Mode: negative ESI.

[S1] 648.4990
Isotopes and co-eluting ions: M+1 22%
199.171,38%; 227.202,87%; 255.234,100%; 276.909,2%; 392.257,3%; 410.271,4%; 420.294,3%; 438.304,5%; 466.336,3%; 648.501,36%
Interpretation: C35H71NO7P-; most likely C35H72NO7P as [M-H]-. No structure assigned. Likely class: Glycerophospholipids. (p = 0.99). RT = 8.7 min Collision energy 25.
Peak formulas, by exact mass: 199.171 = C12H23O2-; 227.202 = C14H27O2-; 255.234 = C16H31O2-; 648.501 = C35H71NO7P- precursor

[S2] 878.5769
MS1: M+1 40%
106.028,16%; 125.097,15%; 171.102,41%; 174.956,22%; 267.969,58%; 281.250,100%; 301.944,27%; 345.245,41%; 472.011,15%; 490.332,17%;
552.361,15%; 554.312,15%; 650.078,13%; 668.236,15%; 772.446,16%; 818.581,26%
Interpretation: A weak lead: PC 40:7, C48H82NO8P, [M+HCOO]-. What was isolated is the M+2 isotope of that ion. (p = 0.50). RT = 8.5 min Collision energy 25.

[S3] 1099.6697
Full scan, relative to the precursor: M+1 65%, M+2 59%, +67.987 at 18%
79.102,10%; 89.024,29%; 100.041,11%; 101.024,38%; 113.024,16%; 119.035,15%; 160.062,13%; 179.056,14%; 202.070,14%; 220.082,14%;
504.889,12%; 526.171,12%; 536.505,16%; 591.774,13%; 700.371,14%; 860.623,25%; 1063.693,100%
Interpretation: C54H100ClN2O18-; most likely C54H100N2O18 as [M+Cl]-. No structure assigned. This ion alone may not settle the call. (p = 0.75). RT = 8.9 min Collision energy 25.
Peak formulas, by exact mass: 89.024 = C3H5O3-; 100.041 = C4H6NO2-; 119.035 = C4H7O4-; 160.062 = C6H10NO4-; 179.056 = C6H11O6-; 700.371 = C32H59ClNO13-; 1063.693 = C54H99N2O18- (loss of HCl)

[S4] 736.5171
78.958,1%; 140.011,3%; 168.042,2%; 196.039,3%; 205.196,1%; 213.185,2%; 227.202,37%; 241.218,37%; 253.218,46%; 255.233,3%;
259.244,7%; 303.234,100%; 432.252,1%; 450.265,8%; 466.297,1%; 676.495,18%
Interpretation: C38H75NO10P-; most likely C37H74NO8P as [M+HCOO]-. No structure assigned. This scan alone may not settle the call. (p = 0.84) The spectrum may be mixed. RT = 8.7 min Collision energy 25.
Peak formulas, by exact mass: 227.202 = C14H27O2-; 241.218 = C15H29O2-; 253.218 = C16H29O2-; 259.244 = C19H31-; 303.234 = C20H31O2-; 450.265 = C21H41NO7P-; 676.495 = C36H71NO8P- (loss of C2H4O2)

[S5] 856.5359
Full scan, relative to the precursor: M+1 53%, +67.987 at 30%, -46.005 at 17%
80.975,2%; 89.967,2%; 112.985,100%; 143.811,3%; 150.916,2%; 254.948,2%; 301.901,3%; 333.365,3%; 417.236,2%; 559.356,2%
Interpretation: Composition C43H80NNaO12P-; not identified further. This ion alone may not settle the call. RT = 8.9 min Collision energy 25.

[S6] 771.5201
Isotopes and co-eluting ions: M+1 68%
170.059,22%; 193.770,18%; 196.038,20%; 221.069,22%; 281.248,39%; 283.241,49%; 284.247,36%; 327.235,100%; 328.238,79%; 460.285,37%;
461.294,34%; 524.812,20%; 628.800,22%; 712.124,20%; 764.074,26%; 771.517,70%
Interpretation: Tentative composition C45H73NO7P-. What was isolated is the M+1 isotope of that ion. RT = 9.2 min Collision energy 25.

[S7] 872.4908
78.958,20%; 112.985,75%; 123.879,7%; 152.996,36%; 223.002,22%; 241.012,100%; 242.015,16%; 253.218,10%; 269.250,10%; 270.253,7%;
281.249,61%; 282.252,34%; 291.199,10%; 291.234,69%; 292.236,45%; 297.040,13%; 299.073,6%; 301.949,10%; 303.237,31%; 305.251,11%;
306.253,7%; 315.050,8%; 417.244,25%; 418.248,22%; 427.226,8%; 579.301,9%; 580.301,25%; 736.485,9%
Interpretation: A weak lead: PS 34:2, C40H74NO10P, [M+CF3COO]-. This ion alone may not settle the call. (p = 0.51) The spectrum may be mixed. RT = 8.6 min Collision energy 25.
Peak formulas, by exact mass: 253.218 = C16H29O2-; 281.249 = C18H33O2-; 291.199 = C15H28FO4-; 291.234 = C19H31O2-; 297.040 = C6H15FO10P-; 303.237 = C20H30FN-•; 305.251 = C17H34FO3-

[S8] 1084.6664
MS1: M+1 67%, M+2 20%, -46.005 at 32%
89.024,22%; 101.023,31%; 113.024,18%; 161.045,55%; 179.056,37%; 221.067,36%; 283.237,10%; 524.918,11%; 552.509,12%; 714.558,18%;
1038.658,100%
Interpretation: Tentative composition C53H98NO21-. This ion alone may not settle the call. RT = 8.6 min Collision energy 25.

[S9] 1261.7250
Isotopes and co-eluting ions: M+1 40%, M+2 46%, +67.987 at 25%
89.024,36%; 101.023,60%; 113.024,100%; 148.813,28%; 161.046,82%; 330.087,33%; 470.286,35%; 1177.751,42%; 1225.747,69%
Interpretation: Tentatively CCCCCCCCCCCCCC=CC(O)C(COC1OC(CO)C(OC2OC(CO)C(OC3OC(CO)C(O)C(O)C3NC(C)=O)C(OC3OC(CO)C(O)C(O)C3O)C2O)C(O)C1O)NC(=O)CCCCCCCCCCCCCCC or a related isomer (C60H110N2O23, [M+Cl]-). This ion alone may not settle the call. (p = 0.52). RT = 8.6 min Collision energy 25.
Peak formulas, by exact mass: 89.024 = C3H5O3-; 113.024 = C5H5O3-; 161.046 = C6H9O5-; 330.087 = C16H14N2O6-•; 1225.747 = C60H109N2O23- (loss of HCl)

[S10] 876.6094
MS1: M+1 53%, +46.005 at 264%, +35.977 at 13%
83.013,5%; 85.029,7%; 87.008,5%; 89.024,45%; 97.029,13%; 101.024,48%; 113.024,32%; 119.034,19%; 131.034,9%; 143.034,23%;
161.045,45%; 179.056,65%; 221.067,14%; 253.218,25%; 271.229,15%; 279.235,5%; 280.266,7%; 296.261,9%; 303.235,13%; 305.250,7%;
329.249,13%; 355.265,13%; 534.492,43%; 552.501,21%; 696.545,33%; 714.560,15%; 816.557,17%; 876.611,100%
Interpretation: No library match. No confident formula. Neutral losses: C6H12O6 to 696.545, C12H20O10 to 552.501. RT = 8.9 min Collision energy 25.

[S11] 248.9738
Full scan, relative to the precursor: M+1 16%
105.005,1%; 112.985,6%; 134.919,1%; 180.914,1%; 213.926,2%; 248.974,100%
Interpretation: Reads as inorganic or metal-containing ion. (p = 0.65). RT = 9.1 min Collision energy 25.

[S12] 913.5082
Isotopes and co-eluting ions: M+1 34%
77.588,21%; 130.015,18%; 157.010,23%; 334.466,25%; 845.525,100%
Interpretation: Tentative composition C45H79NaO15P-. This ion alone may not settle the call. RT = 8.5 min Collision energy 25.

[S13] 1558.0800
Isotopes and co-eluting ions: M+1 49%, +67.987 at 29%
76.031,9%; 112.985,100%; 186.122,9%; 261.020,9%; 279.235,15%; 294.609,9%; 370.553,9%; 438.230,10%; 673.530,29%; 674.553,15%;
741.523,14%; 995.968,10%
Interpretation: Tentative composition C89H155O17P2-. Some main peaks are unassigned, so the spectrum may be mixed. RT = 8.6 min Collision energy 25.

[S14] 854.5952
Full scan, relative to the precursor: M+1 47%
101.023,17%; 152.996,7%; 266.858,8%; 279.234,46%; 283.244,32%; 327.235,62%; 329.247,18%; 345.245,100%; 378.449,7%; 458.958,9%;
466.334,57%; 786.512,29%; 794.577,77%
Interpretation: Probably PC O-38:5;O, C46H84NO8P, as [M+HCOO]-. (p = 0.86). RT = 8.7 min Collision energy 25.
Peak formulas, by exact mass: 152.996 = C3H6O5P-; 279.234 = C18H31O2-; 283.244 = C21H31-; 327.235 = C22H31O2-; 345.245 = C22H33O3-; 466.334 = C30H44NO3-

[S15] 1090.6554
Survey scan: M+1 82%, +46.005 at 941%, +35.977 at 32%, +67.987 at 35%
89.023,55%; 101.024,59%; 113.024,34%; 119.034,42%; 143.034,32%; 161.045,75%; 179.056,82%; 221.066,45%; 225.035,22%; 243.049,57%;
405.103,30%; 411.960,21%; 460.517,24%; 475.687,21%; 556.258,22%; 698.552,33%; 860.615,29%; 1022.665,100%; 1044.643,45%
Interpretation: Tentative composition C53H97NNaO20-. This ion alone may not settle the call. RT = 9.0 min Collision energy 25.

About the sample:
Organism: Homo sapiens
Mass spectrometer: ABI Sciex 6600 TripleTOF
Strain: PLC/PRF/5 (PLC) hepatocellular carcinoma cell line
Material: Cultured cells
Genotype: circLARP2 knockout
Run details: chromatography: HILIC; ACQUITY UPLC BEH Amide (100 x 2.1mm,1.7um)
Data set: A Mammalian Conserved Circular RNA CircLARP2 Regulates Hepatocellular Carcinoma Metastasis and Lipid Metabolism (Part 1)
